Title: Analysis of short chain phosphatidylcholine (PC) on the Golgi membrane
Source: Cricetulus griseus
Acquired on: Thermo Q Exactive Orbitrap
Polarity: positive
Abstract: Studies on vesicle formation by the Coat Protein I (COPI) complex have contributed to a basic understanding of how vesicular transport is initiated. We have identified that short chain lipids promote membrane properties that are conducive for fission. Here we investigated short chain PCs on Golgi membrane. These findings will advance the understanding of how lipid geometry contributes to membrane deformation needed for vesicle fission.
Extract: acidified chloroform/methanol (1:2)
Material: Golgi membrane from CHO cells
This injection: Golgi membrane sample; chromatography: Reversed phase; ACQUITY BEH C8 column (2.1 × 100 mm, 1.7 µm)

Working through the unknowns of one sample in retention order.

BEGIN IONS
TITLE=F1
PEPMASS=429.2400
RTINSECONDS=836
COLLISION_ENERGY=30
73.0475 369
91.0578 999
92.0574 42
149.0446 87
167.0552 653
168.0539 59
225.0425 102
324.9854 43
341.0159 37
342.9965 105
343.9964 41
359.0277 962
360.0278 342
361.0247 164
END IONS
Reads as siloxane background ion. The spectrum may be mixed.

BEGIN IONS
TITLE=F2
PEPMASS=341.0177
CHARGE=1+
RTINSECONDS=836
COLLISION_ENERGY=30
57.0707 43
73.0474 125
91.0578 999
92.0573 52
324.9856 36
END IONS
Reads as metal adduct ion.

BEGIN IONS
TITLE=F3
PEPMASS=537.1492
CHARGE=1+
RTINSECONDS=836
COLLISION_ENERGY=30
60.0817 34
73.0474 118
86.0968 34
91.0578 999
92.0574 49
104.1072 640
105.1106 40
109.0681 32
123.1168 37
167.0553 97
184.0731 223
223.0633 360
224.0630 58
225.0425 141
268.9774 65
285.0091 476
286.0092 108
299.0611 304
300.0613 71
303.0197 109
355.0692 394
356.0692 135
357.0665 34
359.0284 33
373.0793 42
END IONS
Reads as siloxane background ion.

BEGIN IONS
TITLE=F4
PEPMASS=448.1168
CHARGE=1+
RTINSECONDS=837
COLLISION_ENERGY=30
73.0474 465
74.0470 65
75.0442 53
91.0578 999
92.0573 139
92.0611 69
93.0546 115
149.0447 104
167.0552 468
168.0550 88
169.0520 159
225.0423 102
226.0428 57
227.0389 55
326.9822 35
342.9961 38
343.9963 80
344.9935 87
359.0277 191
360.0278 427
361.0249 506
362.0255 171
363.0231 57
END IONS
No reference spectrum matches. Ranked ion formulas (unconfirmed): C20H22N3O7S+ 0.50. Small ions: 149.0447 C5H9O5+, 93.0546 C3H9O3+, 75.0442 C3H7O2+.

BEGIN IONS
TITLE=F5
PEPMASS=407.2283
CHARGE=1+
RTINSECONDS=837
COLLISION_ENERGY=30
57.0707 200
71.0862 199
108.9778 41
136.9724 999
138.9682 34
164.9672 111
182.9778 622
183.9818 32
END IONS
Ion C20H39O4S2+, likely [M+H]+ of C20H38O4S2; structure open.
Structure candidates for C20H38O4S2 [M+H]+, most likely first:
  0.40 CCCCC(CC)COC(=O)CSSCC(=O)OCC(CC)CCCC
  0.06 CC(C)CCCCCOC(=O)CSSCC(=O)OCCCCCC(C)C
  0.04 octyl 2-[(2-octoxy-2-oxoethyl)disulfanyl]acetate, CCCCCCCCOC(=O)CSSCC(=O)OCCCCCCCC
  0.50 other
Annotated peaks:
  182.9778 C4H7O4S2+
  164.9672 C4H5O3S2+
  136.9724 C3H5O2S2+
  108.9778 C2H5OS2+
  71.0862 C5H11+
  57.0707 C4H9+

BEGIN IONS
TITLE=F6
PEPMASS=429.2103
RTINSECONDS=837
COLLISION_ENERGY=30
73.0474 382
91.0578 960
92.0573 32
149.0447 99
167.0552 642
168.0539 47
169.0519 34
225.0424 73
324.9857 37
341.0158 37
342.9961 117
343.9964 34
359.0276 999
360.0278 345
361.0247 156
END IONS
Reads as siloxane background ion. The spectrum may be mixed.

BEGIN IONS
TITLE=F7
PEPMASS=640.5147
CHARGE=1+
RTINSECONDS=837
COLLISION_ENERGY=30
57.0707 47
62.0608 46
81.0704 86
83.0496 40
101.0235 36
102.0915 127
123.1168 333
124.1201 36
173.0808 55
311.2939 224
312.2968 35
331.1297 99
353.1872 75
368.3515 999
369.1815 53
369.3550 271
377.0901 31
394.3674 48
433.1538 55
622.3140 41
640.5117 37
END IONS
Tentative composition C37H70NO7+.

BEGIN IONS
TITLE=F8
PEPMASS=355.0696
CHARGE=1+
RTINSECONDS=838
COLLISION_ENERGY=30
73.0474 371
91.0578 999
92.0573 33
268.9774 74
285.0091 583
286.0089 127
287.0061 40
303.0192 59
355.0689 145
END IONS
Reads as siloxane background ion.
